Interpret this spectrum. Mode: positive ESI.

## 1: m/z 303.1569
123.117:3[C9H15+ loss of C7H9NaO4] 165.091:3[C10H13O2+ loss of C6H11NaO2] 303.156:100[C16H24NaO4+ (precursor)]
Assignment: Likely formula C16H24O4 ([M+Na]+, ion C16H24NaO4+). This scan alone may not settle the call. Confidence 0.93. tR 3.3 min.
Possible structures for C16H24O4 [M+Na]+ (probability): CC1CCCC=CC2CC(O)CC2C(O)C=CC(=O)O1 (0.23); something else (0.77)

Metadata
Source: Cyanobacteria
Mass spectrometer: maXis
Project: Cyanobacteria Plate 32 33 34
Tags: cyanobacterial extracts
